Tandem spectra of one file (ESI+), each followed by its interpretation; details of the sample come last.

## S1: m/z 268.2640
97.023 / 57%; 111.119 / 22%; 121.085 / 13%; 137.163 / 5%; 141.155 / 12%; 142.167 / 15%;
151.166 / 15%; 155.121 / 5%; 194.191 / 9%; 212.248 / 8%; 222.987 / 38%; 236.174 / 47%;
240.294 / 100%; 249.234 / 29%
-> Ion formula probably C17H34NO+. This scan alone may not settle the call. Some main peaks are unassigned, so the spectrum may be mixed. RT = 6.5 min

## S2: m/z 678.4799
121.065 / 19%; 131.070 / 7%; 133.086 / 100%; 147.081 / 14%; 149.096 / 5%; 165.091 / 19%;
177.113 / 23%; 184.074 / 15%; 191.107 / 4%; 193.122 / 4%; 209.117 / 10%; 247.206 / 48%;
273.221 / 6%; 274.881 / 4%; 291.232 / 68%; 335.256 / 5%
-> [M+NH4]+ of C35H64O11; a weak lead is CCCCCCCCCc1ccc(OCCOCCOCCOCCOCCOCCOCCOCCOCCOCCO)cc1 or something close to it. Class: Phenol ethers. RT = 6.5 min.
Peak formulas, by exact mass: 291.232 C19H31O2+; 273.221 C19H29O+; 247.206 C17H27O+; 209.117 C12H17O3+; 193.122 C12H17O2+; 191.107 C12H15O2+; 184.074 C9H12O4+•; 177.113 C8H17O4+; 165.091 C10H13O2+; 149.096 C10H13O+; 147.081 C10H11O+; 133.086 C6H13O3+; 131.070 C6H11O3+; 121.065 C8H9O+
Ranked candidates for C35H64O11 [M+NH4]+: 0.34 CCCCCCCCCc1ccc(OCCOCCOCCOCCOCCOCCOCCOCCOCCOCCO)cc1; 0.06 CC(C)CC(C)CC(C)c1ccc(OCCOCCOCCOCCOCCOCCOCCOCCOCCOCCO)cc1; 0.06 CCC(C)CCC(CC)c1ccc(OCCOCCOCCOCCOCCOCCOCCOCCOCCOCCO)cc1; 0.04 CCCCCCC(C)(C)c1ccc(OCCOCCOCCOCCOCCOCCOCCOCCOCCOCCO)cc1; 0.03 CC(C)CCCCCCc1ccc(OCCOCCOCCOCCOCCOCCOCCOCCOCCOCCO)cc1; 0.47 none of these

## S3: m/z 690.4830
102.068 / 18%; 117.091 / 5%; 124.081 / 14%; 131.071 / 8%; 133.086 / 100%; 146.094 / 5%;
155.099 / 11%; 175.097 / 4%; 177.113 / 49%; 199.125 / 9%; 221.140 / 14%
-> Fragments with one fitting formula: 133.086 C6H13O3+, 131.071 C6H11O3+, 117.091 C6H13O2+. Often a marker: 133.086 (polyethylene glycol unit); isomers are possible. RT = 6.6 min

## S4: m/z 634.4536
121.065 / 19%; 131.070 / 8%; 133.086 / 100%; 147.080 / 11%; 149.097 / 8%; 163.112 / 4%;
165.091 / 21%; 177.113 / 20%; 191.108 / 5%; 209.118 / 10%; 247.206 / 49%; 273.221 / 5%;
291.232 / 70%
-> [M+NH4]+ of C33H60O10; best candidate, uncertain: Nonoxynol-9, CCCCCCCCCc1ccc(OCCOCCOCCOCCOCCOCCOCCOCCOCCO)cc1. Class: Phenol ethers. RT = 6.6 min.
Peak formulas, by exact mass: 291.232 C19H31O2+; 273.221 C19H29O+; 247.206 C17H27O+; 209.118 C12H17O3+; 191.108 C12H15O2+; 177.113 C8H17O4+; 165.091 C10H13O2+; 163.112 C11H15O+; 149.097 C10H13O+; 147.080 C10H11O+; 133.086 C6H13O3+; 131.070 C6H11O3+; 121.065 C8H9O+
Ranked candidates for C33H60O10 [M+NH4]+: 0.51 Nonoxynol-9, CCCCCCCCCc1ccc(OCCOCCOCCOCCOCCOCCOCCOCCOCCO)cc1; 0.07 CCC(C)CCC(CC)c1ccc(OCCOCCOCCOCCOCCOCCOCCOCCOCCO)cc1; 0.06 CCC(C)CC(C)(CC)c1ccc(OCCOCCOCCOCCOCCOCCOCCOCCOCCO)cc1; 0.05 CCCCCCC(C)(C)c1ccc(OCCOCCOCCOCCOCCOCCOCCOCCOCCO)cc1; 0.31 none of these

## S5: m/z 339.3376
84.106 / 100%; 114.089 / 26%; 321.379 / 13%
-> Ion formula C21H43N2O+; adduct and structure open. This scan alone may not settle the call. Some main peaks are unassigned, so the spectrum may be mixed. RT = 6.7 min

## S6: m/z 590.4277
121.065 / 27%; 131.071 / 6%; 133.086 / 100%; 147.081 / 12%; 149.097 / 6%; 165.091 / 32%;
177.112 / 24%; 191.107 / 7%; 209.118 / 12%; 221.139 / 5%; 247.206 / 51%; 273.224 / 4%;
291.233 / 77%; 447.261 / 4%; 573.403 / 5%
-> [M+NH4]+ of C31H56O9; a weak lead is CCCCCCCCCc1ccc(OCCOCCOCCOCCOCCOCCOCCOCCO)cc1 or something close to it. RT = 6.8 min.
Peak formulas, by exact mass: 447.261 C22H39O9+; 291.233 C19H31O2+; 247.206 C17H27O+; 209.118 C12H17O3+; 191.107 C12H15O2+; 165.091 C10H13O2+; 149.097 C10H13O+; 147.081 C10H11O+; 131.071 C6H11O3+; 121.065 C8H9O+
Ranked candidates for C31H56O9 [M+NH4]+: 0.32 CCCCCCCCCc1ccc(OCCOCCOCCOCCOCCOCCOCCOCCO)cc1; 0.06 CCCCCCC(C)(C)c1ccc(OCCOCCOCCOCCOCCOCCOCCOCCO)cc1; 0.04 CCC(C)CCC(CC)c1ccc(OCCOCCOCCOCCOCCOCCOCCOCCO)cc1; 0.04 CCCCC(CCCC)c1ccc(OCCOCCOCCOCCOCCOCCOCCOCCO)cc1; 0.03 CCCCCC(C)(CC)c1ccc(OCCOCCOCCOCCOCCOCCOCCOCCO)cc1; 0.51 none of these

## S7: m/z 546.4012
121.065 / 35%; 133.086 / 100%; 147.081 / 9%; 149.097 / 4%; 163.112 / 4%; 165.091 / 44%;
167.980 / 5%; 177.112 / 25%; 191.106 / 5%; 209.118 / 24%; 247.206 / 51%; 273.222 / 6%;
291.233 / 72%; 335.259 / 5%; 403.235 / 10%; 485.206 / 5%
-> [M+NH4]+ of C29H52O8; a weak lead is CCCCCCCCCc1ccc(OCCOCCOCCOCCOCCOCCOCCO)cc1 or something close to it. RT = 6.8 min.
Peak formulas, by exact mass: 403.235 C20H35O8+; 291.233 C19H31O2+; 273.222 C19H29O+; 247.206 C17H27O+; 209.118 C12H17O3+; 191.106 C12H15O2+; 165.091 C10H13O2+; 163.112 C11H15O+; 149.097 C10H13O+; 147.081 C10H11O+; 121.065 C8H9O+
Ranked candidates for C29H52O8 [M+NH4]+: 0.21 CCCCCCCCCc1ccc(OCCOCCOCCOCCOCCOCCOCCO)cc1; 0.17 CCCCCCC(C)(C)c1ccc(OCCOCCOCCOCCOCCOCCOCCO)cc1; 0.62 none of these

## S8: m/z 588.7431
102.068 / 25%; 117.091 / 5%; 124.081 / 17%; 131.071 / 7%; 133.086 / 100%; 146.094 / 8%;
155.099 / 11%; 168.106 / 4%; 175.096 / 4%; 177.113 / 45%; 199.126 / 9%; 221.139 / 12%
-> Fragments with one fitting formula: 133.086 C6H13O3+, 131.071 C6H11O3+, 117.091 C6H13O2+. Often a marker: 133.086 (polyethylene glycol unit); isomers are possible. RT = 6.8 min

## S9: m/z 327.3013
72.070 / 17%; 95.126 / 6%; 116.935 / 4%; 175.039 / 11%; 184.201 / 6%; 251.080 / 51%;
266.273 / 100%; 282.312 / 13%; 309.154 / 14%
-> Ion formula probably C19H39N2O2+. Some main peaks are unassigned, so the spectrum may be mixed. RT = 7.0 min

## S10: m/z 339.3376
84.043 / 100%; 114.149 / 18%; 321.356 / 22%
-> Ion formula probably C21H43N2O+. This scan alone may not settle the call. Some main peaks are unassigned, so the spectrum may be mixed. RT = 7.1 min

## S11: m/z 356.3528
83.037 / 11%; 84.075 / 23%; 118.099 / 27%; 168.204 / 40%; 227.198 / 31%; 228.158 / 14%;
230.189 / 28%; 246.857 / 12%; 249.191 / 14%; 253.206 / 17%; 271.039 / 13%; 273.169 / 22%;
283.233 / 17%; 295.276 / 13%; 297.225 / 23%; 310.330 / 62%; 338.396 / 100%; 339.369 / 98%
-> Ion formula probably C22H46NO2+. Some main peaks are unassigned, so the spectrum may be mixed. RT = 7.1 min

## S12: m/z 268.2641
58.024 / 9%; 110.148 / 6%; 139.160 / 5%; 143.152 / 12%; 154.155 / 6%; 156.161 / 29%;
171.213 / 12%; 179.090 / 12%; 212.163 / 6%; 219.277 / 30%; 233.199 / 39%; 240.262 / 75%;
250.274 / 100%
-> Ion formula probably C17H34NO+. This scan alone may not settle the call. Some main peaks are unassigned, so the spectrum may be mixed. RT = 7.2 min

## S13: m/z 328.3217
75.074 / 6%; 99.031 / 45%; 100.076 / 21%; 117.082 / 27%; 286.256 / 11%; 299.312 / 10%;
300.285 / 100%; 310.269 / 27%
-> Ion formula probably C20H42NO2+. Some main peaks are unassigned, so the spectrum may be mixed. RT = 7.2 min

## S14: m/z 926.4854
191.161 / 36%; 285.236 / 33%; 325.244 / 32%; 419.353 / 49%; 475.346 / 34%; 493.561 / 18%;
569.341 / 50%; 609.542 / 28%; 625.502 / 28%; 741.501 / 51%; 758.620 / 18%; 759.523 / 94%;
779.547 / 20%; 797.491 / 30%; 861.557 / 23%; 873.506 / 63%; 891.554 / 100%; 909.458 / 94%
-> Ion formula C57H68NO10+; adduct and structure open. This scan alone may not settle the call. Some main peaks are unassigned, so the spectrum may be mixed. RT = 7.3 min

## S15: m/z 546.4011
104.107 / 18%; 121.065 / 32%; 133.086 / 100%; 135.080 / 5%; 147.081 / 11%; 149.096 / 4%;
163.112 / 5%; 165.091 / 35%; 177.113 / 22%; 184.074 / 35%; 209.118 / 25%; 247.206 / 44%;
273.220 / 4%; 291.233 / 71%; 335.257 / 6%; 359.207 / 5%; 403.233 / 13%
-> Candidate ion formulas, none certain: C29H56NO8+ (90% of fragment height). If C29H56NO8+: main product ions: 403.233 C20H35O8+, 359.207 C18H31O7+, 291.233 C19H31O2+, 247.206 C17H27O+, 209.118 C12H17O3+, 165.091 C10H13O2+, 163.112 C11H15O+, 149.096 C10H13O+, 147.081 C10H11O+, 135.080 C9H11O+, 121.065 C8H9O+. RT = 7.4 min

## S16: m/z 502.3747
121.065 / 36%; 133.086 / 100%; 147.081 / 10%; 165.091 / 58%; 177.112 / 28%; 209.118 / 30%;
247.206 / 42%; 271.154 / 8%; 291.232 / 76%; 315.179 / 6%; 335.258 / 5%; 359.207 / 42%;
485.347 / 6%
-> [M+NH4]+ of C27H48O7; a weak lead is CCCCCCCCCc1ccc(OCCOCCOCCOCCOCCOCCO)cc1 or something close to it. RT = 7.4 min.
Peak formulas, by exact mass: 485.347 C27H49O7+ (loss of NH3); 359.207 C18H31O7+; 271.154 C14H23O5+; 247.206 C17H27O+; 209.118 C12H17O3+; 165.091 C10H13O2+; 147.081 C10H11O+; 121.065 C8H9O+
Ranked candidates for C27H48O7 [M+NH4]+: 0.37 CCCCCCCCCc1ccc(OCCOCCOCCOCCOCCOCCO)cc1; 0.29 CCCCCCC(C)(C)c1ccc(OCCOCCOCCOCCOCCOCCO)cc1; 0.04 CCC(C)CCC(CC)c1ccc(OCCOCCOCCOCCOCCOCCO)cc1; 0.30 none of these

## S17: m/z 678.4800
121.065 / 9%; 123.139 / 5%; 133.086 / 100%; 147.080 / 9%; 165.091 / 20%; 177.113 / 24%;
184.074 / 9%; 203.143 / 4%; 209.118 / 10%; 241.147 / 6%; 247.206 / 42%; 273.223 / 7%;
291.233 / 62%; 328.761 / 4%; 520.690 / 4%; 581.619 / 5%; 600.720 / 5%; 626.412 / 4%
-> [M+NH4]+ of C35H64O11; a weak lead is CCCCCCCCCc1ccc(OCCOCCOCCOCCOCCOCCOCCOCCOCCOCCO)cc1 or something close to it. Class: Phenol ethers. RT = 7.4 min.
Peak formulas, by exact mass: 291.233 C19H31O2+; 247.206 C17H27O+; 209.118 C12H17O3+; 203.143 C14H19O+; 177.113 C8H17O4+; 165.091 C10H13O2+; 147.080 C10H11O+; 133.086 C6H13O3+; 121.065 C8H9O+
Ranked candidates for C35H64O11 [M+NH4]+: 0.34 CCCCCCCCCc1ccc(OCCOCCOCCOCCOCCOCCOCCOCCOCCOCCO)cc1; 0.06 CC(C)CC(C)CC(C)c1ccc(OCCOCCOCCOCCOCCOCCOCCOCCOCCOCCO)cc1; 0.06 CCC(C)CCC(CC)c1ccc(OCCOCCOCCOCCOCCOCCOCCOCCOCCOCCO)cc1; 0.04 CCCCCCC(C)(C)c1ccc(OCCOCCOCCOCCOCCOCCOCCOCCOCCOCCO)cc1; 0.03 CC(C)CCCCCCc1ccc(OCCOCCOCCOCCOCCOCCOCCOCCOCCOCCO)cc1; 0.47 none of these

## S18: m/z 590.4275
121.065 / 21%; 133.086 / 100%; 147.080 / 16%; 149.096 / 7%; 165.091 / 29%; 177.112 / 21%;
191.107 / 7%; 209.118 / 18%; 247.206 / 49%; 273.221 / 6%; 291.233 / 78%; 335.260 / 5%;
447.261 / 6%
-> [M+NH4]+ of C31H56O9; a weak lead is CCCCCCCCCc1ccc(OCCOCCOCCOCCOCCOCCOCCOCCO)cc1 or something close to it. RT = 7.5 min.
Peak formulas, by exact mass: 447.261 C22H39O9+; 291.233 C19H31O2+; 273.221 C19H29O+; 247.206 C17H27O+; 209.118 C12H17O3+; 191.107 C12H15O2+; 165.091 C10H13O2+; 149.096 C10H13O+; 147.080 C10H11O+; 121.065 C8H9O+
Ranked candidates for C31H56O9 [M+NH4]+: 0.29 CCCCCCCCCc1ccc(OCCOCCOCCOCCOCCOCCOCCOCCO)cc1; 0.04 CCC(C)CCC(CC)c1ccc(OCCOCCOCCOCCOCCOCCOCCOCCO)cc1; 0.04 CCCCCCC(C)(C)c1ccc(OCCOCCOCCOCCOCCOCCOCCOCCO)cc1; 0.03 CCCCC(CCCC)c1ccc(OCCOCCOCCOCCOCCOCCOCCOCCO)cc1; 0.60 none of these

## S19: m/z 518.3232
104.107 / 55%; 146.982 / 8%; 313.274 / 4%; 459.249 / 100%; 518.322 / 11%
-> Likely the lipid LPC 16:0 (C24H50NO7P, [M+Na]+). RT = 7.6 min.
Peak formulas, by exact mass: 518.322 precursor; 459.249 C21H41NaO7P+ (loss of C3H9N); 313.274 C19H37O3+; 146.982 C2H5NaO4P+; 104.107 C5H14NO+

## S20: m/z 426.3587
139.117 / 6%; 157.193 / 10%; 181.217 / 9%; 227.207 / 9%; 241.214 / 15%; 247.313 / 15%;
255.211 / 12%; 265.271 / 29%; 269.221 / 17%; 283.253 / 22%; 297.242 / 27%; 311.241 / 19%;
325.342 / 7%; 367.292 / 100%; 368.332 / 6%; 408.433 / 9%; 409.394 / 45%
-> Ion formula probably C25H48NO4+. Some main peaks are unassigned, so the spectrum may be mixed. RT = 7.7 min

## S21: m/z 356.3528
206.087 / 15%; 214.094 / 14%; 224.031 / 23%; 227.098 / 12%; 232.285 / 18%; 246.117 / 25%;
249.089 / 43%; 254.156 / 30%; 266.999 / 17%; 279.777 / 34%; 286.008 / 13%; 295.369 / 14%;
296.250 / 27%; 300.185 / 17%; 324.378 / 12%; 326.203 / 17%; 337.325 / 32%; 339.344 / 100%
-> Ion formula probably C22H46NO2+. Some main peaks are unassigned, so the spectrum may be mixed. RT = 7.7 min

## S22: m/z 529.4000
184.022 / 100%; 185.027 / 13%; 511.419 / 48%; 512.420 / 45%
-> Ion formula probably C32H53N2O4+. This scan alone may not settle the call. Some main peaks are unassigned, so the spectrum may be mixed. RT = 7.7 min

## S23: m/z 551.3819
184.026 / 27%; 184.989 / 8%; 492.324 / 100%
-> Ion formula probably C32H52N2NaO4+. This ion alone may not settle the call. RT = 7.7 min

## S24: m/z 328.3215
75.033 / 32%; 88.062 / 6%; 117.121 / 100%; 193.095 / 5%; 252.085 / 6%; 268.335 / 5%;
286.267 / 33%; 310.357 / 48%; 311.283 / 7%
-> Ion formula probably C20H42NO2+. Some main peaks are unassigned, so the spectrum may be mixed. RT = 7.8 min

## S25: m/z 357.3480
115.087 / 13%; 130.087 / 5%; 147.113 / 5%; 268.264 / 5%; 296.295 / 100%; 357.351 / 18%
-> C21H45N2O2+; most likely C21H44N2O2 as [M+H]+. No structure assigned. RT = 8.0 min.
Peak formulas, by exact mass: 357.351 precursor; 296.295 C19H38NO+ (loss of C2H7NO); 268.264 C17H34NO+ (loss of C4H11NO); 147.113 C6H15N2O2+; 130.087 C6H12NO2+; 115.087 C5H11N2O+
Ranked candidates for C21H44N2O2 [M+H]+: 0.15 3-(hexadecanoylamino)-N,N-dimethylpropan-1-amine oxide, CCCCCCCCCCCCCCCC(=O)NCCC[N+](C)(C)[O-]; 0.07 N-[3-(2-hydroxyethylamino)propyl]hexadecanamide, CCCCCCCCCCCCCCCC(=O)NCCCNCCO; 0.78 none of these

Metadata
Source: Homo sapiens
Instrument: LTQ Orbitrap Velos
Run details: time: 48 h; treatment: viral protein orf7b plasmid; strain: HEK293T; material: cells
Data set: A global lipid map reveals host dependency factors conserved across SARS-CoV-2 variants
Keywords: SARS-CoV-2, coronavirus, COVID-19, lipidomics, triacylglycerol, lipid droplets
